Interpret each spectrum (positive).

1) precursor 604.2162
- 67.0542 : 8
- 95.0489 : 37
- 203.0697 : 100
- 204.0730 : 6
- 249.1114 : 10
Tentative formulas, best first: C33H34NO10+, score 0.59. Under C33H34NO10+: fragment formulas: 249.1114 C14H17O4+, 203.0697 C12H11O3+, 95.0489 C6H7O+, 67.0542 C5H7+. It comes off at 5.5 min.

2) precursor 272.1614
- 57.0700 : 14 (C4H9+)
- 69.0698 : 5 (C5H9+)
- 71.0854 : 14 (C5H11+)
- 81.0697 : 25 (C6H9+)
- 85.1009 : 14 (C6H13+)
- 90.0547 : 32 (C3H8NO2+)
- 95.0853 : 12 (C7H11+)
- 105.0696 : 4 (C8H9+)
- 109.1009 : 14 (C8H13+)
- 123.1164 : 5 (C9H15+)
- 144.0804 : 10 (C10H10N+)
- 165.1633 : 21 (C12H21+)
- 177.0541 : 17
- 189.0542 : 9
- 193.0491 : 20
- 205.0490 : 15
- 227.1062 : 7
- 227.1416 : 5
- 245.1165 : 13
- 254.2110 : 8
- 255.1372 : 9
- 272.1614 : 100 (C15H23NNaO2+ (precursor))
Ion C15H23NNaO2+, likely [M+Na]+ of C15H23NO2; structure open. Likely class: Organooxygen compounds. This ion alone may not settle the call. Estimated probability 0.71. It comes off at 5.6 min.

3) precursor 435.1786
- 67.0542 : 35 (C5H7+)
- 95.0489 : 92 (C6H7O+)
- 341.1371 : 100 (C20H21O5+ (C6H6O lost))
- 342.1405 : 13
- 367.1160 : 25 (C21H19O6+ (C5H8 lost))
- 435.1748 : 10 (C26H27O6+ (precursor))
Ion formula probably C26H27O6+. Estimated probability 0.73. It comes off at 5.7 min.

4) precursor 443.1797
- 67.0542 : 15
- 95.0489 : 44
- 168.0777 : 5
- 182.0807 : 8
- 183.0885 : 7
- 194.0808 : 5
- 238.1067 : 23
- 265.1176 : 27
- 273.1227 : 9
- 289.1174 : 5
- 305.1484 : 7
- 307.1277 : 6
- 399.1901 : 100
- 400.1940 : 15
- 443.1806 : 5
Mass differences fit CO2 to 399.1901. Tentative formulas, best first: C23H27N2O7+, score 0.75. If right, neutral C23H26N2O7, [M+H]+. Under C23H27N2O7+: peaks explained: 399.1901 C22H27N2O5+, 307.1277 C15H19N2O5+, 305.1484 C16H21N2O4+, 289.1174 C15H17N2O4+, 273.1227 C15H17N2O3+, 265.1176 C13H17N2O4+, 238.1067 C12H16NO4+, 194.0808 C10H12NO3+, 182.0807 C9H12NO3+, 95.0489 C6H7O+, 67.0542 C5H7+. It comes off at 5.7 min.

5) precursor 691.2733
- 67.0542 : 33 (C5H7+)
- 95.0489 : 100 (C6H7O+)
- 96.0522 : 5
- 181.0491 : 6 (C9H9O4+)
- 231.1008 : 6 (C14H15O3+)
- 273.1114 : 8 (C16H17O4+)
- 294.1229 : 7
- 312.1333 : 15
- 560.2374 : 5
Ion formula probably C38H43O12+. Estimated probability 0.60. It comes off at 5.5 min.

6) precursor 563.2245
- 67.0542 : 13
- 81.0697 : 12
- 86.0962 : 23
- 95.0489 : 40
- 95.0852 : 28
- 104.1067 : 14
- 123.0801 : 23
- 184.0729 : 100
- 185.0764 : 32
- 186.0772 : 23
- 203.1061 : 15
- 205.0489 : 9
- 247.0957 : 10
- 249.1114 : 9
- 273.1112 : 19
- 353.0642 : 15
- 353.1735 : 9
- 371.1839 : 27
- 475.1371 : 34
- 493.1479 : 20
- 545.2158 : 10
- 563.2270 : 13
Mass differences fit H2O to 545.2158. Fragments with one fitting formula: 123.0801 C8H11O+, 104.1067 C5H14NO+, 95.0852 C7H11+, 95.0489 C6H7O+, 86.0962 C5H12N+, 81.0697 C6H9+, 67.0542 C5H7+. It comes off at 5.7 min.

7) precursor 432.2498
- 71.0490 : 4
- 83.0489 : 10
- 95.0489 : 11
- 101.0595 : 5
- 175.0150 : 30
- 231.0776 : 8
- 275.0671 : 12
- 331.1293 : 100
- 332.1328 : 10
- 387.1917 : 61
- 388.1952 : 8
Mass differences fit C2H7N to 387.1917. Fragments with one fitting formula: 95.0489 C6H7O+, 83.0489 C5H7O+. Tentative formulas, best first: C21H39NO6P+, score 0.48. It comes off at 5.6 min.

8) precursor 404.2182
- 67.0542 : 24 (C5H7+)
- 83.0489 : 10 (C5H7O+)
- 95.0489 : 89 (C6H7O+)
- 96.0522 : 11
- 101.0594 : 4 (C5H9O2+)
- 175.0150 : 28
- 231.0782 : 6 (C15H12NaO+)
- 239.1100 : 5
- 275.0670 : 11 (C16H12NaO3+)
- 331.1294 : 100 (C20H20NaO3+ (C4H11N lost))
- 332.1329 : 10
- 335.1113 : 4
- 387.1918 : 54 (C24H28NaO3+ (NH3 lost))
- 388.1953 : 6
Ion formula probably C24H31NNaO3+. This ion alone may not settle the call. Estimated probability 0.87. It comes off at 5.7 min.

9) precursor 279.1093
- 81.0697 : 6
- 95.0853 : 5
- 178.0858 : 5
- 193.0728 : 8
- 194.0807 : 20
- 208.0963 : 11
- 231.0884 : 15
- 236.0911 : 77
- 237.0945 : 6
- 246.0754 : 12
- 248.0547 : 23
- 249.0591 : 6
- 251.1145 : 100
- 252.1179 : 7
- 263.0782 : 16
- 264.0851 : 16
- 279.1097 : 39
Mass differences fit CO to 251.1145. Fragments with one fitting formula: 95.0853 C7H11+, 81.0697 C6H9+. It comes off at 5.6 min.

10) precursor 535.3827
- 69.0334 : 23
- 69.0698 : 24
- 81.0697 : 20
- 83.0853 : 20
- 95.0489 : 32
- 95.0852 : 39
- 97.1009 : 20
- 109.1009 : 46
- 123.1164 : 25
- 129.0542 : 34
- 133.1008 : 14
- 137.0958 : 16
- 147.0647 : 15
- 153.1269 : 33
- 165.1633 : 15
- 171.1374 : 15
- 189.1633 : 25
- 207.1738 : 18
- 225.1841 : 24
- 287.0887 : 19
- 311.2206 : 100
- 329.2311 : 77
Fragments with one fitting formula: 171.1374 C10H19O2+, 165.1633 C12H21+, 153.1269 C10H17O+, 147.0647 C6H11O4+, 137.0958 C9H13O+, 133.1008 C10H13+, 129.0542 C6H9O3+, 123.1164 C9H15+, 109.1009 C8H13+, 97.1009 C7H13+, 95.0852 C7H11+, 95.0489 C6H7O+, 83.0853 C6H11+, 81.0697 C6H9+, 69.0698 C5H9+, 69.0334 C4H5O+. It comes off at 5.6 min.

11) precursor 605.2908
- 67.0542 : 32 (C5H7+)
- 95.0489 : 100 (C6H7O+)
- 137.0594 : 5 (C8H9O2+)
- 151.0723 : 38 (C7H12NaO2+)
- 163.0723 : 50 (C8H12NaO2+)
- 165.0879 : 27 (C8H14NaO2+)
- 184.0729 : 13 (C9H12O4+•)
- 193.0855 : 12 (C11H13O3+)
- 195.0985 : 12 (C9H16NaO3+)
- 239.1250 : 5 (C11H20NaO4+)
- 245.1167 : 5 (C15H17O3+)
- 273.1115 : 14 (C16H17O4+)
- 287.1269 : 6 (C17H19O4+)
- 303.1217 : 16 (C17H19O5+)
- 315.1220 : 11 (C18H19O5+)
- 465.1862 : 12
- 497.2130 : 35
- 498.2160 : 6
- 509.2132 : 6
- 541.2393 : 12
- 543.2383 : 6
- 573.2644 : 9 (C29H42NaO10+ (CH4O lost))
Ion formula probably C30H46NaO11+. Estimated probability 0.60. It comes off at 5.7 min.

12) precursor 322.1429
- 81.0697 : 4 (C6H9+)
- 95.0489 : 2 (C6H7O+)
- 95.0852 : 4 (C7H11+)
- 123.0437 : 2 (C7H7O2+)
- 123.0801 : 3 (C8H11O+)
- 167.0334 : 4
- 195.0282 : 3
- 264.1009 : 8 (C17H14NO2+ (C3H6O lost))
- 265.1081 : 3
- 279.1245 : 7 (C18H17NO2+•)
- 292.0963 : 3 (C18H14NO3+ (C2H6 lost))
- 293.1032 : 2
- 294.1479 : 44 (C19H20NO2+ (CO lost))
- 295.1511 : 5
- 322.1426 : 100 (C20H20NO3+ (precursor))
Ion C20H20NO3+, likely [M+H]+ of C20H19NO3; structure open. Estimated probability 0.84. It comes off at 5.6 min.

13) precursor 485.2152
- 67.0542 : 24 (C5H7+)
- 69.0698 : 8 (C5H9+)
- 95.0489 : 100 (C6H7O+)
- 96.0522 : 7
- 181.0490 : 7 (C9H9O4+)
- 217.0853 : 5 (C13H13O3+)
- 219.1007 : 4 (C13H15O3+)
- 231.1008 : 4 (C14H15O3+)
- 233.1166 : 8 (C14H17O3+)
- 237.1113 : 19 (C13H17O4+)
- 249.1113 : 14 (C14H17O4+)
- 407.2571 : 6
- 485.2141 : 4 (C27H33O8+ (precursor))
Ion C27H33O8+, likely [M+H]+ of C27H32O8; structure open. Estimated probability 0.90. It comes off at 5.6 min.

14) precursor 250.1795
- 55.0544 : 6 (C4H7+)
- 67.0542 : 10 (C5H7+)
- 70.0650 : 88 (C4H8N+)
- 81.0697 : 5 (C6H9+)
- 95.0489 : 15 (C6H7O+)
- 96.0441 : 100 (C5H6NO+)
- 97.1009 : 17 (C7H13+)
- 107.0852 : 6 (C8H11+)
- 125.0958 : 31 (C8H13O+)
- 180.1014 : 5 (C10H14NO2+ (C5H10 lost))
- 232.1689 : 5 (C15H22NO+ (H2O lost))
- 250.1795 : 69 (C15H24NO2+ (precursor))
Tentatively 1-(2,3-dihydro-1H-pyrrol-1-yl)-2-methyldec-8-ene-1,3-dione, CC=CCCCCC(=O)C(C)C(=O)N1C=CCC1 (C15H23NO2, [M+H]+). Likely class: Organooxygen compounds. Estimated probability 0.51. It comes off at 5.6 min.
Ranked candidates for C15H23NO2 [M+H]+: 1-(2,3-dihydro-1H-pyrrol-1-yl)-2-methyldec-8-ene-1,3-dione, CC=CCCCCC(=O)C(C)C(=O)N1C=CCC1 51%; something else 49%

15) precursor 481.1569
- 67.0542 : 9 (C5H7+)
- 95.0489 : 32 (C6H7O+)
- 96.0522 : 4
- 381.1408 : 100 (C19H22N2NaO5+)
- 382.1440 : 11
- 437.1668 : 21 (C22H26N2NaO6+ (CO2 lost))
- 481.1562 : 20 (C23H26N2NaO8+ (precursor))
Ion formula probably C23H26N2NaO8+. This ion alone may not settle the call. Estimated probability 0.77. It comes off at 5.5 min.

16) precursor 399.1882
- 67.0542 : 14 (C5H7+)
- 83.0125 : 3 (C4H3O2+)
- 95.0489 : 55 (C6H7O+)
- 153.0542 : 3 (C8H9O3+)
- 181.0491 : 5 (C9H9O4+)
- 249.1115 : 17 (C14H17O4+)
- 273.1227 : 12 (C15H17N2O3+)
- 275.1020 : 4 (C14H15N2O4+)
- 289.1174 : 6 (C15H17N2O4+)
- 305.1487 : 8 (C16H21N2O4+ (C6H6O lost))
- 371.1950 : 3 (C21H27N2O4+ (CO lost))
- 399.1911 : 100 (C22H27N2O5+ (precursor))
Ion C22H27N2O5+, likely [M+H]+ of C22H26N2O5; structure open. Estimated probability 0.74. It comes off at 5.6 min.

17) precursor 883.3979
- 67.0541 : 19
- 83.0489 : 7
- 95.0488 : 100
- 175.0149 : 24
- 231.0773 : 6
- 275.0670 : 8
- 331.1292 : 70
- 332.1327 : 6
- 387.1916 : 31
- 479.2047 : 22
Fragments with one fitting formula: 95.0488 C6H7O+, 83.0489 C5H7O+, 67.0541 C5H7+. It comes off at 5.7 min.

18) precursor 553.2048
- 67.0542 : 29 (C5H7+)
- 81.0698 : 8 (C6H9+)
- 95.0490 : 100 (C6H7O+)
- 95.0853 : 6 (C7H11+)
- 96.0522 : 6
- 99.0802 : 5 (C6H11O+)
- 137.0595 : 5 (C8H9O2+)
- 181.0491 : 5 (C9H9O4+)
- 231.1011 : 5 (C14H15O3+)
- 249.1116 : 5 (C14H17O4+)
- 271.0961 : 4 (C16H15O4+)
- 287.0912 : 14 (C16H15O5+)
- 535.1923 : 5
Ion C30H33O10+, likely [M+H]+ of C30H32O10; structure open. Estimated probability 0.84. It comes off at 5.5 min.

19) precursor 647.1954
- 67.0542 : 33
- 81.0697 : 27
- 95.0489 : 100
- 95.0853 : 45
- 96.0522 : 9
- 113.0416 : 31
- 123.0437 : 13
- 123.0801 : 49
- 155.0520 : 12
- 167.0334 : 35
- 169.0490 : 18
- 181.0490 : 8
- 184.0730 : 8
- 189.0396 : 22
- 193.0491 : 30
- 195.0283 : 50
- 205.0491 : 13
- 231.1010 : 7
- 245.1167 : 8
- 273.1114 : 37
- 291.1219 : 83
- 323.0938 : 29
Fragments with one fitting formula: 123.0801 C8H11O+, 123.0437 C7H7O2+, 95.0853 C7H11+, 95.0489 C6H7O+, 81.0697 C6H9+, 67.0542 C5H7+. It comes off at 5.7 min.

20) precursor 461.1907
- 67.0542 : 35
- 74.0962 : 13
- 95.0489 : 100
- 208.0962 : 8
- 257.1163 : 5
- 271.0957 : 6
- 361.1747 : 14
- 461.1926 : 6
Tentative formulas, best first: C23H29N2O8+, score 0.86. If right, neutral C23H28N2O8, [M+H]+. Under C23H29N2O8+: fragment formulas: 361.1747 C19H25N2O5+, 271.0957 C16H15O4+, 257.1163 C16H17O3+, 208.0962 C11H14NO3+, 95.0489 C6H7O+, 74.0962 C4H12N+, 67.0542 C5H7+. It comes off at 5.7 min.

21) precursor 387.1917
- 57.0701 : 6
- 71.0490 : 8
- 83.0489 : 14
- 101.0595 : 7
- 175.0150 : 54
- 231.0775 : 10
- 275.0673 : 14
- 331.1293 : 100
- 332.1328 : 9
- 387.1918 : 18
Mass differences fit C4H8 to 331.1293. Tentative formulas, best first: C19H32O6P+, score 0.53; C24H28NaO3+, score 0.09. Under C19H32O6P+: fragment formulas: 331.1293 C15H24O6P+, 275.0673 C11H16O6P+, 231.0775 C10H16O4P+, 175.0150 C6H8O4P+, 101.0595 C5H9O2+, 83.0489 C5H7O+, 71.0490 C4H7O+, 57.0701 C4H9+. It comes off at 5.7 min.

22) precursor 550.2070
- 67.0542 : 32 (C5H7+)
- 95.0489 : 100 (C6H7O+)
- 96.0522 : 8
- 181.0490 : 9 (C9H9O4+)
- 231.1009 : 7 (C14H15O3+)
- 287.0904 : 44 (C16H15O5+)
Ion formula probably C31H28N5O5+. Estimated probability 0.51. It comes off at 5.7 min.

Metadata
Organism listed for the study: Alternaria
MS platform: Q Exactive
Sample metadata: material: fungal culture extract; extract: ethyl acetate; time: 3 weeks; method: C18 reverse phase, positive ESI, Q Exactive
Data set: Chemical and Genetic Fungal Diversity
